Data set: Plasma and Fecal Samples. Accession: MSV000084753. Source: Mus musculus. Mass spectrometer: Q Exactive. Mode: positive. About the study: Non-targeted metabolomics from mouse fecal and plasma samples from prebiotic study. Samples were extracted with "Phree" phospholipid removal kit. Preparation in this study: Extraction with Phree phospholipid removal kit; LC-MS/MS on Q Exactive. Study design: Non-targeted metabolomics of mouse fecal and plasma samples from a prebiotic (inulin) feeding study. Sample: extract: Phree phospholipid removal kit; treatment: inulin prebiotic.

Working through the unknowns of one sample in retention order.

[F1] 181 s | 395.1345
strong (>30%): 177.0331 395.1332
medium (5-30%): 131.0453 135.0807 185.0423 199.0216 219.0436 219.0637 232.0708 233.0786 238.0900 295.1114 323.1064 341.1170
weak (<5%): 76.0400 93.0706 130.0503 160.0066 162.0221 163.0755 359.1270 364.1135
Small ions: 135.0807 C9H11O+, 130.0503 C5H8NO3+, 93.0706 C7H9+, 76.0400 C2H6NO2+.

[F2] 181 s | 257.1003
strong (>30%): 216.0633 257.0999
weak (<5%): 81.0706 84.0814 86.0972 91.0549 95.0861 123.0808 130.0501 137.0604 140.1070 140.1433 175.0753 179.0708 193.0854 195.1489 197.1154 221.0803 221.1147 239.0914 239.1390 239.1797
Best ion formula, uncertain: C10H18NaO6+. This ion alone may not settle the call.

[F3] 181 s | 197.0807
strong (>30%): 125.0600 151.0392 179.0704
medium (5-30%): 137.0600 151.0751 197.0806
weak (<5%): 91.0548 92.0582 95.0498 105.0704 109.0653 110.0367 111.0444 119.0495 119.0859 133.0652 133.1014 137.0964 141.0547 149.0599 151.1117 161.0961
[M+H]+ of C10H12O4; best candidate, uncertain: beta-Hydroxypropiovanillone, COc1cc(C(=O)CCO)ccc1O. Class: Organooxygen compounds. Confidence 0.59.
Possible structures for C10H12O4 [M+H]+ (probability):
59% beta-Hydroxypropiovanillone, COc1cc(C(=O)CCO)ccc1O
3% 3-hydroxy-1-(3-hydroxy-4-methoxyphenyl)propan-1-one, COc1ccc(C(=O)CCO)cc1O
38% none of these
Assigned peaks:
91.0548 C7H7+
125.0600 C7H9O2+
137.0600 C8H9O2+
151.0392 C8H7O3+
151.0751 C9H11O2+
179.0704 C10H11O3+
197.0806 C10H13O4+ (precursor)

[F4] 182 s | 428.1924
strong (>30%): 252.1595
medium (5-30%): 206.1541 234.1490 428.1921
Best ion formula, uncertain: C20H30NO9+. Confidence 0.53.
Assigned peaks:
206.1541 C13H20NO+
234.1490 C14H20NO2+
252.1595 C14H22NO3+
428.1921 C20H30NO9+ (precursor)

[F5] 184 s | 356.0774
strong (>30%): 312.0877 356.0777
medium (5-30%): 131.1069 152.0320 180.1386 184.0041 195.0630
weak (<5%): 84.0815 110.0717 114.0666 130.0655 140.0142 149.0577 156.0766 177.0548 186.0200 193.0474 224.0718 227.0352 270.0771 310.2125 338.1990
Likely formula C13H19NO7S ([M+Na]+, ion C13H19NNaO7S+). Class: Carboxylic acids and derivatives. This ion alone may not settle the call. Confidence 0.82.
Assigned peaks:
84.0815 C5H10N+
131.1069 C7H15O2+
149.0577 C7H10NaO2+
152.0320 C5H7NNaO3+
177.0548 C10H9O3+
180.1386 C11H18NO+
195.0630 C8H12NaO4+
224.0718 C9H15NNaO2S+
227.0352 C8H12NaO4S+
270.0771 C10H17NNaO4S+
312.0877 C12H19NNaO5S+
356.0777 C13H19NNaO7S+ (precursor)

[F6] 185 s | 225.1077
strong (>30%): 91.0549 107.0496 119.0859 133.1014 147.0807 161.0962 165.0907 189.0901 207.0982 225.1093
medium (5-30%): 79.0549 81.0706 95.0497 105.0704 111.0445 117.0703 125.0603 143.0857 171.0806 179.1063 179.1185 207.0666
Neutral losses: H2O to 207.0982. Small ions: 133.1014 C10H13+, 119.0859 C9H11+, 117.0703 C9H9+, 107.0496 C7H7O+, 105.0704 C8H9+, 95.0497 C6H7O+, 91.0549 C7H7+, 81.0706 C6H9+, 79.0549 C6H7+.

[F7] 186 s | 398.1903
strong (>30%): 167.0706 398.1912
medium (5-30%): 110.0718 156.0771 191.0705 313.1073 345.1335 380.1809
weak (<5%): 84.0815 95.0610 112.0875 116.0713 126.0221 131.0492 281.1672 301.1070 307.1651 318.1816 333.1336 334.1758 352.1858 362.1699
Best ion formula, uncertain: C16H29N3NaO7+. A better scan would help confirm this. Confidence 0.79.
Assigned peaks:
110.0718 C5H8N3+
156.0771 C6H10N3O2+
167.0706 C9H11O3+
191.0705 C11H11O3+
380.1809 C16H27N3NaO6+
398.1912 C16H29N3NaO7+ (precursor)

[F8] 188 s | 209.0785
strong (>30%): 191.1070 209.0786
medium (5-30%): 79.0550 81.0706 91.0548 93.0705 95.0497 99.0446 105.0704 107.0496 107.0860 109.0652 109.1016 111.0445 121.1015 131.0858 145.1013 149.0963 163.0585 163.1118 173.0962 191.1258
Ion formula C9H14NaO4+; adduct and structure open. This ion alone may not settle the call.

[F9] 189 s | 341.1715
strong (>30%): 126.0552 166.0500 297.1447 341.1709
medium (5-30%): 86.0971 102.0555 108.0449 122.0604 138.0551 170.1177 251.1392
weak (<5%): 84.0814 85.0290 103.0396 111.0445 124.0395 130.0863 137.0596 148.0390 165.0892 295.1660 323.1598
Likely metal adduct ion. Confidence 0.56.

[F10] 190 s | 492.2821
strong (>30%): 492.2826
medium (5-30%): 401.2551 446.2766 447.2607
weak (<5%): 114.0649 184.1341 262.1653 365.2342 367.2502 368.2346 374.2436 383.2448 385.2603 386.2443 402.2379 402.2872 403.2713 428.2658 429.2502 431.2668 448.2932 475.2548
Likely formula C24H37N5O6 ([M+H]+, ion C24H38N5O6+). Confidence 0.71.
Possible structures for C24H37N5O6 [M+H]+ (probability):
35% O=COCN1CCCN2CCN(CC(=O)O)CCCN(CC1)CC(Cc1ccc([N+](=O)[O-])cc1)C2
65% none of these
Assigned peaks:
184.1341 C10H18NO2+
262.1653 C12H24NO5+
368.2346 C22H30N3O2+
386.2443 C22H32N3O3+
401.2551 C22H33N4O3+
403.2713 C22H35N4O3+
428.2658 C23H34N5O3+
429.2502 C23H33N4O4+
431.2668 C23H35N4O4+
446.2766 C23H36N5O4+
447.2607 C23H35N4O5+
448.2932 C23H38N5O4+
492.2826 C24H38N5O6+ (precursor)

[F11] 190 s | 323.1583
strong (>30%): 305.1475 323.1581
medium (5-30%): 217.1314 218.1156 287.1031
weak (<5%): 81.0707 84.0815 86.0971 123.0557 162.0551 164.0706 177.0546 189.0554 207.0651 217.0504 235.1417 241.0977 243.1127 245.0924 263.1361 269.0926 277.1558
Best ion formula, uncertain: C14H24N2NaO5+. Class: Carboxylic acids and derivatives. Confidence 0.76.
Assigned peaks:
162.0551 C9H8NO2+
207.0651 C11H11O4+
217.1314 C11H18N2NaO+
218.1156 C11H17NNaO2+
305.1475 C14H22N2NaO4+
323.1581 C14H24N2NaO5+ (precursor)

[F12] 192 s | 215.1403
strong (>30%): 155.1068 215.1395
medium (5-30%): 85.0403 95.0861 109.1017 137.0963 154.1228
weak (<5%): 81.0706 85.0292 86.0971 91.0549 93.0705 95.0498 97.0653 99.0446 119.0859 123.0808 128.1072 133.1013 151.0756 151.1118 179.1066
Best ion formula, uncertain: C10H19N2O3+. Confidence 0.83.
Assigned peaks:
85.0403 C3H5N2O+
93.0705 C7H9+
95.0498 C6H7O+
95.0861 C7H11+
109.1017 C8H13+
123.0808 C8H11O+
137.0963 C9H13O+
151.0756 C9H11O2+
154.1228 C9H16NO+
155.1068 C9H15O2+
215.1395 C10H19N2O3+ (precursor)

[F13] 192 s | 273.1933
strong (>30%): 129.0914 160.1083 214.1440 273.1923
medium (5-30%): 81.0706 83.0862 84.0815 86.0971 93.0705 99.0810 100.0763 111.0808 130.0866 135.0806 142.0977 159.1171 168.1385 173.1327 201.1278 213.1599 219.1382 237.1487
Best ion formula, uncertain: C12H25N4O3+. A better scan would help confirm this. Confidence 0.71.
Possible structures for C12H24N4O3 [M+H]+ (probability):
11% CCC(C)C(NC(=O)CCCCNC(=N)N)C(=O)O (in silico)
3% CC(C)CC(NC(=O)CCCCNC(=N)N)C(=O)O (in silico)
86% none of these
Assigned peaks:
81.0706 C6H9+
83.0862 C6H11+
84.0815 C5H10N+
86.0971 C5H12N+
93.0705 C7H9+
99.0810 C6H11O+
100.0763 C5H10NO+
111.0808 C7H11O+
129.0914 C7H13O2+
130.0866 C6H12NO2+
135.0806 C9H11O+
142.0977 C6H12N3O+
160.1083 C6H14N3O2+
168.1385 C10H18NO+
213.1599 C11H21N2O2+
214.1440 C11H20NO3+
219.1382 C12H17N3O+•
237.1487 C12H19N3O2+•
273.1923 C12H25N4O3+ (precursor)

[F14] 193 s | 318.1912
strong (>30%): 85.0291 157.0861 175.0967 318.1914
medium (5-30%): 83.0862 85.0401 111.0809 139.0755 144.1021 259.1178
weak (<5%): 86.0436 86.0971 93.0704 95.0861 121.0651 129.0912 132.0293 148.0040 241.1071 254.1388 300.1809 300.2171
A weak lead: CAR 8:1;O2, C15H27NO6, [M+H]+. Confidence 0.53.
Assigned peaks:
83.0862 C6H11+
85.0291 C4H5O2+
111.0809 C7H11O+
129.0912 C7H13O2+
139.0755 C8H11O2+
144.1021 C7H14NO2+
157.0861 C8H13O3+
175.0967 C8H15O4+
241.1071 C12H17O5+
254.1388 C13H20NO4+
259.1178 C12H19O6+
318.1914 C15H28NO6+ (precursor)

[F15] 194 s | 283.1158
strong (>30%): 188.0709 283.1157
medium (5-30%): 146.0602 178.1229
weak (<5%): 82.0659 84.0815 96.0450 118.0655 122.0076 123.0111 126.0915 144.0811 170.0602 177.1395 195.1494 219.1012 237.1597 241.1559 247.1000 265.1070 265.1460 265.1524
Small ions: 144.0811 C10H10N+, 118.0655 C8H8N+, 96.0450 C5H6NO+, 84.0815 C5H10N+, 82.0659 C5H8N+.

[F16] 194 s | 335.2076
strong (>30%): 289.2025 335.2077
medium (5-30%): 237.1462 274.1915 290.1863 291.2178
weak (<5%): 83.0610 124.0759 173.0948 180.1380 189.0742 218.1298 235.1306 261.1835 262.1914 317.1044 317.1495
Neutral losses: CH2O2 to 289.2025. Formula candidates: C17H27N4O3+ (78% of fragment height); C16H31O7+ (36% of fragment height). If right, neutral C17H26N4O3, [M+H]+. Under C17H27N4O3+: fragment formulas: 291.2178 C16H27N4O+, 290.1863 C16H24N3O2+, 289.2025 C16H25N4O+, 274.1915 C16H24N3O+, 262.1914 C15H24N3O+.

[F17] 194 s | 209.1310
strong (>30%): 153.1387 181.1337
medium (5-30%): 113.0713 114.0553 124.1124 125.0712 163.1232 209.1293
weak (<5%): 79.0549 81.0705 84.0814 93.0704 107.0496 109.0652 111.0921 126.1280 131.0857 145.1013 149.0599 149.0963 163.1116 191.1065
Unknown.

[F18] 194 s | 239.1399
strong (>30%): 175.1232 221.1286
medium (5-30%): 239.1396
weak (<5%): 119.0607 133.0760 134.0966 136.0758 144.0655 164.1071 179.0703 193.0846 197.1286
Likely formula C12H18N2O3 ([M+H]+, ion C12H19N2O3+). Confidence 0.83.
Assigned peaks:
175.1232 C11H15N2+
221.1286 C12H17N2O2+
239.1396 C12H19N2O3+ (precursor)

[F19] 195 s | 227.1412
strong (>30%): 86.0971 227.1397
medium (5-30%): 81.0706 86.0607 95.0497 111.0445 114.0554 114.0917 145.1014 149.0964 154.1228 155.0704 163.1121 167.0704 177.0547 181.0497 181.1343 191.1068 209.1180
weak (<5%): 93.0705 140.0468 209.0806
Likely formula C11H18N2O3 ([M+H]+, ion C11H19N2O3+). Confidence 0.75.
Assigned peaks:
81.0706 C6H9+
86.0607 C4H8NO+
86.0971 C5H12N+
93.0705 C7H9+
95.0497 C6H7O+
111.0445 C6H7O2+
114.0554 C5H8NO2+
114.0917 C6H12NO+
149.0964 C10H13O+
154.1228 C9H16NO+
155.0704 C8H11O3+
167.0704 C9H11O3+
181.1343 C10H17N2O+
227.1397 C11H19N2O3+ (precursor)

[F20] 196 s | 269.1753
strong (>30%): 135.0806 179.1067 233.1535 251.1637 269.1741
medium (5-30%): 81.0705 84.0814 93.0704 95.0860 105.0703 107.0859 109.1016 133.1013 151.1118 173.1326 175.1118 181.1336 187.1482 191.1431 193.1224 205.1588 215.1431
Neutral losses: 2 H2O to 233.1535, 3 H2O to 215.1431, CH2O2 + H2O to 205.1588. Small ions: 133.1013 C10H13+, 109.1016 C8H13+, 107.0859 C8H11+, 105.0703 C8H9+, 95.0860 C7H11+, 93.0704 C7H9+, 84.0814 C5H10N+, 81.0705 C6H9+.

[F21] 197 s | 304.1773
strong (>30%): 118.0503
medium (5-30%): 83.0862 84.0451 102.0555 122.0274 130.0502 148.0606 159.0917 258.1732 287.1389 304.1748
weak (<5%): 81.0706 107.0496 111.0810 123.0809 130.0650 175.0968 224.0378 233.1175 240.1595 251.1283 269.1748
Likely formula C14H25NO6 ([M+H]+, ion C14H26NO6+). Confidence 0.81.
Assigned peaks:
81.0706 C6H9+
83.0862 C6H11+
84.0451 C4H6NO+
102.0555 C4H8NO2+
107.0496 C7H7O+
118.0503 C4H8NO3+
130.0502 C5H8NO3+
148.0606 C5H10NO4+
175.0968 C8H15O4+
304.1748 C14H26NO6+ (precursor)

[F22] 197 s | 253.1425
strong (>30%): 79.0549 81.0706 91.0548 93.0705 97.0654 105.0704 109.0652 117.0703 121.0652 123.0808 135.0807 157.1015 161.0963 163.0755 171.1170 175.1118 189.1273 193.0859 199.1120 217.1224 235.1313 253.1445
Ion formula C14H21O4+; adduct and structure open. Confidence 1.00.
Assigned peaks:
79.0549 C6H7+
81.0706 C6H9+
91.0548 C7H7+
93.0705 C7H9+
97.0654 C6H9O+
105.0704 C8H9+
109.0652 C7H9O+
117.0703 C9H9+
121.0652 C8H9O+
123.0808 C8H11O+
135.0807 C9H11O+
157.1015 C12H13+
161.0963 C11H13O+
163.0755 C10H11O2+
171.1170 C13H15+
175.1118 C12H15O+
189.1273 C13H17O+
193.0859 C11H13O3+
199.1120 C14H15O+
217.1224 C14H17O2+
253.1445 C14H21O4+ (precursor)
